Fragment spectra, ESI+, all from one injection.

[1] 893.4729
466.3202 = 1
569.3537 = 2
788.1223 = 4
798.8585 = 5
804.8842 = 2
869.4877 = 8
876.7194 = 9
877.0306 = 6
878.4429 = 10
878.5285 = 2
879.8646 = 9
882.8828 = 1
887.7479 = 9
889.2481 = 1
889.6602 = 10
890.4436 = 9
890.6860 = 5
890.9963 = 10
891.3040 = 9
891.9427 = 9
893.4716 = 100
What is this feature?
Tentative composition C38H78KO20+. This ion alone may not settle the call. RT = 10.7 min

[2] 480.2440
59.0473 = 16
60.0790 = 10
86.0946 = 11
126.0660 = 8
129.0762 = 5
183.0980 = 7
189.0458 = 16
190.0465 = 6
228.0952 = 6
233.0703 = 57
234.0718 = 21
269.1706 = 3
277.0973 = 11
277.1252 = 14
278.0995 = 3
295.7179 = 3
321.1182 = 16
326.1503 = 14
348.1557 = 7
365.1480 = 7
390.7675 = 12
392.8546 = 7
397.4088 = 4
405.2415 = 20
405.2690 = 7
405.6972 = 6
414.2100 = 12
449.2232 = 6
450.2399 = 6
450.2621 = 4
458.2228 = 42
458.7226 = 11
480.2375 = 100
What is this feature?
No annotation. RT = 10.8 min

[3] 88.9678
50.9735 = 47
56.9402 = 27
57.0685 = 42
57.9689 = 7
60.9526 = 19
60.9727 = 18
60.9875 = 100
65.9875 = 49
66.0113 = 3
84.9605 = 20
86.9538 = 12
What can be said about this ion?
Likely inorganic or metal-containing ion. (p = 0.80). RT = 10.9 min

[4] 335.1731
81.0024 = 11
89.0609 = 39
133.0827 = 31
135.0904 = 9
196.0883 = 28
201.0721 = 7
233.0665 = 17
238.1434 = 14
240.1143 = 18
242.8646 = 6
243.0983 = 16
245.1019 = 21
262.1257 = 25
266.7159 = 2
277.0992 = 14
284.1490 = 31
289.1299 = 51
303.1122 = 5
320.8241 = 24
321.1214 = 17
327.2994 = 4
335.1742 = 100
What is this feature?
Precursor loses C2H6O to 289.1299. RT = 11.0 min

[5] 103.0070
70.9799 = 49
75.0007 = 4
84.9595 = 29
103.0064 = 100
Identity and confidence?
Likely inorganic or metal-containing ion. (p = 0.80). RT = 11.3 min

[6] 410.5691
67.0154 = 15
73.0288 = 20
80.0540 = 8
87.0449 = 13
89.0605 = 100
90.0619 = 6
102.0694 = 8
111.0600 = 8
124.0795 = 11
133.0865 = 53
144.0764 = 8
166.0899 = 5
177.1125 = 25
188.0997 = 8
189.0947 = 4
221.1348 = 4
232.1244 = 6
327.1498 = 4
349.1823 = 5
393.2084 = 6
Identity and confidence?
Unknown. RT = 11.6 min

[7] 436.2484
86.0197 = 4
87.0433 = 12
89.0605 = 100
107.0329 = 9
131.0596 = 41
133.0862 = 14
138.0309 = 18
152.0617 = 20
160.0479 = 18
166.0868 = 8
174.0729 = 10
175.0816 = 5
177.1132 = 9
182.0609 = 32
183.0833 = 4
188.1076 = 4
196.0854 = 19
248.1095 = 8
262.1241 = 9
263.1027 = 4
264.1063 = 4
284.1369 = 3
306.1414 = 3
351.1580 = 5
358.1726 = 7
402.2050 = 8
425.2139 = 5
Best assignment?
Unknown. RT = 11.8 min

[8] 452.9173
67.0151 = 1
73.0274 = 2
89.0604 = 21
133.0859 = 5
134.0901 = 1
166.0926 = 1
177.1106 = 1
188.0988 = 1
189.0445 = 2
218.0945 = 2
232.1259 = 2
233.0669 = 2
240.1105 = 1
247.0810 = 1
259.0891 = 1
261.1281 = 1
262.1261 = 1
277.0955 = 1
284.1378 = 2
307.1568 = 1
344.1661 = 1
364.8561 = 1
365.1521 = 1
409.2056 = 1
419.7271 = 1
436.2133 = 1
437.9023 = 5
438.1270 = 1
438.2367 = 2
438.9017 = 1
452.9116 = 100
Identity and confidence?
No confident match or formula. RT = 11.8 min

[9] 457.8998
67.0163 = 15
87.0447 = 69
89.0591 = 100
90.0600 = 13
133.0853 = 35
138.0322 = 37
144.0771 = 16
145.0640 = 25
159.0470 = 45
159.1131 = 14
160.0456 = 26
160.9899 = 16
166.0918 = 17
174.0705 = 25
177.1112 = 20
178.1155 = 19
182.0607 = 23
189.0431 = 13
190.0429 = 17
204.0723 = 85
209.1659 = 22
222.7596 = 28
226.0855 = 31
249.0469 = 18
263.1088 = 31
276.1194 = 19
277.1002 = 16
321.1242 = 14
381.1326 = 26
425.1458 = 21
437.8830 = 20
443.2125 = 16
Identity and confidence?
Not annotated. RT = 11.9 min

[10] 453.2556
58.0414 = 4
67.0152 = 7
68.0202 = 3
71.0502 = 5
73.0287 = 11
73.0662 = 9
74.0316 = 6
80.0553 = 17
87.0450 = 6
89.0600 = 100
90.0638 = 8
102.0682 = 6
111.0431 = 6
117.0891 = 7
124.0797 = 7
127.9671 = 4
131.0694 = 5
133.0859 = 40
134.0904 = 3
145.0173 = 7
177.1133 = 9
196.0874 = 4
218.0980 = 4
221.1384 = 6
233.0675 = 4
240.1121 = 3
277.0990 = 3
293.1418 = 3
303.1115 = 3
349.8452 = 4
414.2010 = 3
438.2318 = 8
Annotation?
Not annotated. RT = 11.9 min

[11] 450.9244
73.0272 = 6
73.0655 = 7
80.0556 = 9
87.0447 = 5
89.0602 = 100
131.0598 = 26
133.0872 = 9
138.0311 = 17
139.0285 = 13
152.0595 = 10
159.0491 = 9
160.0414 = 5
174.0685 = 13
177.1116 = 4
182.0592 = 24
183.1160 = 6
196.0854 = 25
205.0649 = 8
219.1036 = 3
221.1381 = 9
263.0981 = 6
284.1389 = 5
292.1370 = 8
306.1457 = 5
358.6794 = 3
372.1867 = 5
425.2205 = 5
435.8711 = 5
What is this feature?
Not annotated. RT = 11.9 min

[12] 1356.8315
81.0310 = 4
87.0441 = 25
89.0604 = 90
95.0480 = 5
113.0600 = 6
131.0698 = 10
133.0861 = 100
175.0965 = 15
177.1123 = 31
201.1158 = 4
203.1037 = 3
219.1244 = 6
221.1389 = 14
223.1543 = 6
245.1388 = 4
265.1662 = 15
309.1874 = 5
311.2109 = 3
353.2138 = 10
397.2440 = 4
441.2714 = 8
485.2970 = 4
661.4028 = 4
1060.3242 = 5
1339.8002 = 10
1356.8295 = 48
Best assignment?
Tentative composition C60H126NO31+. (p = 0.61). RT = 11.9 min.
Candidates for C60H122O31 [M+NH4]+, with the chance of each: OCCOCCOCCOCCOCCOCCOCCOCCOCCOCCOCCOCCOCCOCCOCCOCCOCCOCCOCCOCCOCCOCCOCCOCCOCCOCCOCCOCCOCCOCCO: 0.44; something else: 0.56
Fragment ions: 1356.8295 C60H126NO31+ (precursor); 1339.8002 C60H123O31+ loss of NH3; 397.2440 C18H37O9+; 223.1543 C10H23O5+; 221.1389 C10H21O5+; 177.1123 C8H17O4+; 175.0965 C8H15O4+; 133.0861 C6H13O3+; 131.0698 C6H11O3+; 113.0600 C6H9O2+; 95.0480 C6H7O+; 89.0604 C4H9O2+; 87.0441 C4H7O2+

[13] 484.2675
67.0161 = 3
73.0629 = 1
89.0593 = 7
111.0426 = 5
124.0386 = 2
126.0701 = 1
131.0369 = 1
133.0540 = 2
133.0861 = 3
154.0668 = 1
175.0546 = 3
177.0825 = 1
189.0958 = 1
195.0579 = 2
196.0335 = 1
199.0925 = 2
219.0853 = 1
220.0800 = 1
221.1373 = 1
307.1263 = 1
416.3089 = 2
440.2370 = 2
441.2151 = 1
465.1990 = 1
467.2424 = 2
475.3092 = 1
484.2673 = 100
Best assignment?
Precursor loses NH3 to 467.2424. RT = 12.0 min

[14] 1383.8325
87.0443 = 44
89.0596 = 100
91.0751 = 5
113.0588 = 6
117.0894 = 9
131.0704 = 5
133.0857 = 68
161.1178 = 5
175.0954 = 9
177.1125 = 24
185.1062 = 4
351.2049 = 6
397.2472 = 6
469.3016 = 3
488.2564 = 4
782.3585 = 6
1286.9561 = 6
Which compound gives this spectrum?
No confident match or formula. RT = 12.0 min

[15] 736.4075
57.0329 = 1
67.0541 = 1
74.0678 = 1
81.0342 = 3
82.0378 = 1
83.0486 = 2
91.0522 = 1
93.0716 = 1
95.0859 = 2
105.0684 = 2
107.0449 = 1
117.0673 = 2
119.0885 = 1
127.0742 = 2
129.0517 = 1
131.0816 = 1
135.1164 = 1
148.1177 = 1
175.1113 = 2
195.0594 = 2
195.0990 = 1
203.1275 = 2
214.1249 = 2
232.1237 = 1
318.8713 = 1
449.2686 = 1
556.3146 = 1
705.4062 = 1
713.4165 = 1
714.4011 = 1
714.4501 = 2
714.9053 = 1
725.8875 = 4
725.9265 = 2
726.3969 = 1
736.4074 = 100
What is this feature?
No annotation. RT = 12.0 min

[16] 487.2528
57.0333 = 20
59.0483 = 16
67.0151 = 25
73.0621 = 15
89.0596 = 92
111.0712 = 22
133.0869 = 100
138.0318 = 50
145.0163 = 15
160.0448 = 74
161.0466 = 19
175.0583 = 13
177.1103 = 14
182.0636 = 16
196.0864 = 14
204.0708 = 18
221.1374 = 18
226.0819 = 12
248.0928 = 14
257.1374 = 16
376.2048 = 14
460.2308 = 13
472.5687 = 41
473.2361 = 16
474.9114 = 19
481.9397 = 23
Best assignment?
No annotation. RT = 12.0 min

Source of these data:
Organism: Mus musculus
Instrument: 6545 Q-TOF LC/MS
Study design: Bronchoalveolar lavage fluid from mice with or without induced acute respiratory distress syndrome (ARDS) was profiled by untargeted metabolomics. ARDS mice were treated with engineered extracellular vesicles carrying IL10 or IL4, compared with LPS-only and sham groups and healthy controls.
Extract: chloroform-methanol-water (1:3:1)
Health: ARDS model
Material: bronchoalveolar lavage fluid
Treatment: LPS ARDS plus IL4 engineered EVs
Latitude and longitude as deposited: 40.00 N, 83.02 W
Study: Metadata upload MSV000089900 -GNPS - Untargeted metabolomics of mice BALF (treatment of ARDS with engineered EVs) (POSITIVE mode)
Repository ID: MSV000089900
